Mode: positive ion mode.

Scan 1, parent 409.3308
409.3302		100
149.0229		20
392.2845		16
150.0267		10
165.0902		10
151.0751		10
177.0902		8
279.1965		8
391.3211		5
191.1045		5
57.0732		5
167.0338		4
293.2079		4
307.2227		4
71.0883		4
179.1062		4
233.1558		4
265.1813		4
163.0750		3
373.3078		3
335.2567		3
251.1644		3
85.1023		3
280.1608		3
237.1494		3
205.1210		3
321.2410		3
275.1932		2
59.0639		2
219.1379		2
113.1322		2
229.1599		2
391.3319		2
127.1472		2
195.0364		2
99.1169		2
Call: Ion formula probably C25H45O4+. Eluted at 5.1 min.

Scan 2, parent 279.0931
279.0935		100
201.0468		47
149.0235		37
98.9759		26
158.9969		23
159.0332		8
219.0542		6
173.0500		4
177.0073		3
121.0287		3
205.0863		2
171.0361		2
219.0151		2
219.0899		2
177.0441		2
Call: Triphenylphosphine oxide, O=P(c1ccccc1)(c1ccccc1)c1ccccc1 or a close isomer (C18H15OP, [M+H]+). Eluted at 5.1 min.

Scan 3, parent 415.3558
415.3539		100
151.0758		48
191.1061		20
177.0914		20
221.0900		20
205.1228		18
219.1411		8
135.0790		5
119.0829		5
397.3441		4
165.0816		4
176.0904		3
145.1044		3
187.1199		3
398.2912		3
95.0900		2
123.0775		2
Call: Formula candidates: C28H47O2+ (score 0.88, explains 40%). If C28H47O2+: main product ions: 205.1228 C13H17O2+, 191.1061 C12H15O2+, 177.0914 C11H13O2+, 151.0758 C9H11O2+. Eluted at 5.2 min.

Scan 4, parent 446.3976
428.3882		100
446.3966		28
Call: Ion formula probably C29H52NO2+. Another ion of the same compound would help confirm this. Estimated probability 0.77. Eluted at 5.2 min.
Peak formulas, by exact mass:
428.3882 C29H50NO+
446.3966 C29H52NO2+ (precursor)

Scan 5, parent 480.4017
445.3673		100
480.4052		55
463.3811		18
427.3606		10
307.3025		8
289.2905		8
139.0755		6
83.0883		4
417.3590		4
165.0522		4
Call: Ion C27H55NNaO4+, likely [M+Na]+ of C27H55NO4; structure open. Likely class: Fatty Acyls. Another ion of the same compound would help confirm this. Estimated probability 0.88. Eluted at 5.2 min.
Peak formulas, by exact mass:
139.0755 C8H11O2+
307.3025 C21H39O+
480.4052 C27H55NNaO4+ (precursor)

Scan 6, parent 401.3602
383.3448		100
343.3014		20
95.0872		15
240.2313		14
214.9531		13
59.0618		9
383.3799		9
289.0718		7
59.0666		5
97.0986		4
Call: Ion formula probably C24H49O4+. This scan alone may not settle the call. Eluted at 5.2 min.

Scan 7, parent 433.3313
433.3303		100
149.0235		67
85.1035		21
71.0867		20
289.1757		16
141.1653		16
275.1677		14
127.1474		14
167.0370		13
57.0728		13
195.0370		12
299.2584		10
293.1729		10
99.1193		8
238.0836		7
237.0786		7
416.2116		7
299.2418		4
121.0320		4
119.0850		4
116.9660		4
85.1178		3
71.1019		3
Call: Ion formula C27H45O4+; adduct and structure open. This scan alone may not settle the call. Eluted at 5.2 min.

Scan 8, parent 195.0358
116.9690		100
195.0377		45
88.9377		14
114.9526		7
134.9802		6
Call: Likely inorganic or metal-containing ion. Estimated probability 0.80. Eluted at 5.2 min.

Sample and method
Sample origin: Homo sapiens
Clinical group: bipolar disorder (type I)
Method: positive mode QTOF
Material: fasted plasma
Project: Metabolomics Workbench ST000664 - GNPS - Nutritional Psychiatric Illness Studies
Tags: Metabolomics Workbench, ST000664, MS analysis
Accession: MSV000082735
